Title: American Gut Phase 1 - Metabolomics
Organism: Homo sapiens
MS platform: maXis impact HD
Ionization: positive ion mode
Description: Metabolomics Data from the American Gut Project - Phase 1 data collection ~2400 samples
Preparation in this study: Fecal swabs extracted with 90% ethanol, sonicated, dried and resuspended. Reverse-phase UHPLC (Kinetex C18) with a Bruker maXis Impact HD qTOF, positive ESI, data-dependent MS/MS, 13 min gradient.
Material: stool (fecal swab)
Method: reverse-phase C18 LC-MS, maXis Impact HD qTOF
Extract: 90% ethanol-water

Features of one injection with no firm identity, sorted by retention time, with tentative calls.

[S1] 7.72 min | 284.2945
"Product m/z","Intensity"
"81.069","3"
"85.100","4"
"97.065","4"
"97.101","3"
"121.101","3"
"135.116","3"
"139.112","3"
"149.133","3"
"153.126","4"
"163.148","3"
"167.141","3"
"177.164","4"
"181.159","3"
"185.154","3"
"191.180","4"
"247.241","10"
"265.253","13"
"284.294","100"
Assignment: Composition C18H38NO+; not identified further.

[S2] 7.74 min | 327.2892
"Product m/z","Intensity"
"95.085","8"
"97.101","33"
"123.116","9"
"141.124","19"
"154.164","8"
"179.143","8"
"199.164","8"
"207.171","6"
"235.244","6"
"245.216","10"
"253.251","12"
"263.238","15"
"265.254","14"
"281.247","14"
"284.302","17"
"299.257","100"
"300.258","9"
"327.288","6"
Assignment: Likely formula C20H38O3 ([M+H]+, ion C20H39O3+).
Peaks:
- 95.085: C7H11+
- 97.101: C7H13+
- 123.116: C9H15+
- 179.143: C12H19O+
- 253.251: C17H33O+ (loss of C3H6O2)
- 263.238: C18H31O+ (loss of C2H8O2)
- 281.247: C18H33O2+ (loss of C2H6O)
- 299.257: C18H35O3+ (loss of C2H4)
- 327.288: precursor

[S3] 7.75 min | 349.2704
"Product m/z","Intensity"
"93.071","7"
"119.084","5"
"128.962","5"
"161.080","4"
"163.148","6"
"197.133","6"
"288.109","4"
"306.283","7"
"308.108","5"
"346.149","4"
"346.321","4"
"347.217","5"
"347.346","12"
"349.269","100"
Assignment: Composition C20H38NaO3+; not identified further. Another ion of the same compound would help confirm this.

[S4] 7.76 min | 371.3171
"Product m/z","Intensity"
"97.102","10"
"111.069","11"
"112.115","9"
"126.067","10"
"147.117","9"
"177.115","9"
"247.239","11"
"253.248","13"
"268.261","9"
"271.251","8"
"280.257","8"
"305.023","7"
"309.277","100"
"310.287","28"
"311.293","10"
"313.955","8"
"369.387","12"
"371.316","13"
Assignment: Composition C22H43O4+; not identified further. A better scan would help confirm this.
Peaks:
- 147.117: C11H15+
- 309.277: C20H37O2+ (loss of C2H6O2)
- 371.316: precursor

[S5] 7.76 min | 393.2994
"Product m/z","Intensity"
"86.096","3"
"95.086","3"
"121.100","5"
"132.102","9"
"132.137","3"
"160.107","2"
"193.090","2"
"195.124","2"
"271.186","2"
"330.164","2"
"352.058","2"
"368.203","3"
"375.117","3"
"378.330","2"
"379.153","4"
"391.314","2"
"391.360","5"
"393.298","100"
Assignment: Low-mass fragments fit 160.107 C6H14N3O2+, 132.137 C7H18NO+, 95.086 C7H11+, 86.096 C5H12N+.

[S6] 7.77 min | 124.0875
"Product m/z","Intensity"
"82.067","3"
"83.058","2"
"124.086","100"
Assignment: Ion formula probably C6H10N3+. A better scan would help confirm this.

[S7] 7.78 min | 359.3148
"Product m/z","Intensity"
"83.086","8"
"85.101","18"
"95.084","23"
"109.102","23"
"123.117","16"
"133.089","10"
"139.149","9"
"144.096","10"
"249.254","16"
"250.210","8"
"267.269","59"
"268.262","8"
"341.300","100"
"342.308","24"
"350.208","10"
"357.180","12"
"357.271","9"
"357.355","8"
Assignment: Composition C21H43O4+; not identified further.

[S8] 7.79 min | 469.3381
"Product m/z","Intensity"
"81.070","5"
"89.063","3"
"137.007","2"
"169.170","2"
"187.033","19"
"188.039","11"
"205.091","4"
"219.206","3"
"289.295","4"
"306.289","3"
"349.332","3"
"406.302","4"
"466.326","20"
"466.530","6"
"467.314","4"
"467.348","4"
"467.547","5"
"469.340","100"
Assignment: Low-mass fragments fit 169.170 C10H21N2+, 81.070 C6H9+.
